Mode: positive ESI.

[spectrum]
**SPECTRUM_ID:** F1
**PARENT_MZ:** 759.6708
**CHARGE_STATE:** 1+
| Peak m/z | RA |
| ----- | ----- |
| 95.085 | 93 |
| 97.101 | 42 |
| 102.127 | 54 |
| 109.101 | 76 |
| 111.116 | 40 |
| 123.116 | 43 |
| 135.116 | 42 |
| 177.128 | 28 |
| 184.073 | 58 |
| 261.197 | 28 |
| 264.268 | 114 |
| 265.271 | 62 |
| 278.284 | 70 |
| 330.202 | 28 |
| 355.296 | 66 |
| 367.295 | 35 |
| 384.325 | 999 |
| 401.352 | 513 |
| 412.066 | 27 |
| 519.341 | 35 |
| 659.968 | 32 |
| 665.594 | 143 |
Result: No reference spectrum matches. Formula candidates: C44H92N2O5P+, score 0.11. Fragments with one fitting formula: 109.101 C8H13+, 102.127 C6H16N+, 95.085 C7H11+. Retention 29.6 min.

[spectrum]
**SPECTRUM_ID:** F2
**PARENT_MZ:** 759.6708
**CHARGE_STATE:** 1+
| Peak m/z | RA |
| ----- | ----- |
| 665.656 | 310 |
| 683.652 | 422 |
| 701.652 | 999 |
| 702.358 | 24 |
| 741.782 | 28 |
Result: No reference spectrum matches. Formula candidates: C44H92N2O5P+, score 0.15. Retention 29.6 min.

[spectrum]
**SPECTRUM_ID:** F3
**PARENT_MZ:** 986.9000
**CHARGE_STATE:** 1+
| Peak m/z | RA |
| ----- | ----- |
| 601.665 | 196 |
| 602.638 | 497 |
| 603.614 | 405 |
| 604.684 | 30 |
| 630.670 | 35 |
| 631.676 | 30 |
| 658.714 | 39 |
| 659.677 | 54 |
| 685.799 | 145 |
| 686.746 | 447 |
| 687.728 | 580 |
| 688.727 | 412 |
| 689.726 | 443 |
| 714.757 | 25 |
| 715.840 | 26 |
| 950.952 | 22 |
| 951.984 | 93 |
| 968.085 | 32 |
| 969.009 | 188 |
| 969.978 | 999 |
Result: Tentative composition C63H118NO6+. The selected precursor is its M+2 isotope peak. Retention 29.6 min.

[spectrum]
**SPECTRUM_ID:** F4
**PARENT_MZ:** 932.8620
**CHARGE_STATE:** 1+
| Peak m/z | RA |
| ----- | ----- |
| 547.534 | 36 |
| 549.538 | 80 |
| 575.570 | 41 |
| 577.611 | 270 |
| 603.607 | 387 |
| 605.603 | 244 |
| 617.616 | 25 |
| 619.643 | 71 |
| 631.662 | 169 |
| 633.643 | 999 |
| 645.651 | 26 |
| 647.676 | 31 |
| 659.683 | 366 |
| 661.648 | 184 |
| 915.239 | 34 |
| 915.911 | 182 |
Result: Tentative composition C59H114NO6+. Class: Glycerolipids. Confidence 0.77. Retention 29.6 min.
Annotated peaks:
661.648 C44H85O3+
603.607 C41H79O2+

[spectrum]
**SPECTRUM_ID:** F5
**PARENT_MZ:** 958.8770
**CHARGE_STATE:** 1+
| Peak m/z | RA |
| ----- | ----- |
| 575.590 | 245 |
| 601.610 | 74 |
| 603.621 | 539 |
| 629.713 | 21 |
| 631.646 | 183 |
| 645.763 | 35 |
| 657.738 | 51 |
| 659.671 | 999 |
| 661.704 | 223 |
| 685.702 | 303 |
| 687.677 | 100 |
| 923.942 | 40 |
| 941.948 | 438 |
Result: Tentative composition C61H116NO6+. Retention 29.6 min.

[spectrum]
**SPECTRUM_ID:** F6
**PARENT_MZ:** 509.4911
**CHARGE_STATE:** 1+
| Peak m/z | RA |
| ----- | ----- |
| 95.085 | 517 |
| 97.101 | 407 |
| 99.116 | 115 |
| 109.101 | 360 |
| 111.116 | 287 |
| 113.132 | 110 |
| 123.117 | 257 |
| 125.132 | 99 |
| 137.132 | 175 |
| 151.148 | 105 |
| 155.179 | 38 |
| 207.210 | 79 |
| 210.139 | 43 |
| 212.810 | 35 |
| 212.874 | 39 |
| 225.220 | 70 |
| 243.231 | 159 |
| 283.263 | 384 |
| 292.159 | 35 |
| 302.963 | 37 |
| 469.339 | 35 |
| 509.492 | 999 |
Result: Tentative composition C33H65O3+. Confidence 0.66. Retention 29.6 min.
Annotated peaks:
509.492 C33H65O3+ precursor
283.263 C18H35O2+
243.231 C15H31O2+
225.220 C15H29O+
207.210 C15H27+
155.179 C11H23+
151.148 C11H19+
137.132 C10H17+
125.132 C9H17+
123.117 C9H15+
113.132 C8H17+
111.116 C8H15+
109.101 C8H13+
99.116 C7H15+
97.101 C7H13+
95.085 C7H11+

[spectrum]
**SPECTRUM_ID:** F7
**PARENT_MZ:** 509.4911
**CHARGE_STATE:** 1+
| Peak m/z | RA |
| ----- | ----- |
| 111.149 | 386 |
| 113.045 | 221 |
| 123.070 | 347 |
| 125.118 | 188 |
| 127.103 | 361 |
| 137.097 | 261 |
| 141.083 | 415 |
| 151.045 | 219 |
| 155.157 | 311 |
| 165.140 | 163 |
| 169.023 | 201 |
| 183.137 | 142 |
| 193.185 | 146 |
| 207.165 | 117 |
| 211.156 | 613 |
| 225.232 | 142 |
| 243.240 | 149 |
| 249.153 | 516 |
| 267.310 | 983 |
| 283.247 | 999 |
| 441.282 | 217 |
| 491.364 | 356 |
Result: Tentative composition C33H65O3+. A better scan would help confirm this. Much of the strong signal is not assigned to this ion. Retention 29.6 min.

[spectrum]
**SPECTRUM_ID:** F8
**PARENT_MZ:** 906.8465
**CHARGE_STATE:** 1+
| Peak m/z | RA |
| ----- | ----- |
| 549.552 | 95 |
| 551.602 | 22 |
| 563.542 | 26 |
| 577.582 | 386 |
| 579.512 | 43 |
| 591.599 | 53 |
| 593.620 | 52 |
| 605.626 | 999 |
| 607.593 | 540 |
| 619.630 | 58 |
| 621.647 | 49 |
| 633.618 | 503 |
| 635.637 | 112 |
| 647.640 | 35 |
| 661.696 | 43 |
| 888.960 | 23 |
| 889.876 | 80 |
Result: Tentative composition C57H112NO6+. A better scan would help confirm this. Retention 29.7 min.

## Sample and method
Source given for the study: soil microbial community
MS platform: LTQ Orbitrap Velos Pro
Method: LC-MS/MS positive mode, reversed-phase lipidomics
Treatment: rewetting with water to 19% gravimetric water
Time: 180 min after wet-up
Material: arid grassland soil
Dataset: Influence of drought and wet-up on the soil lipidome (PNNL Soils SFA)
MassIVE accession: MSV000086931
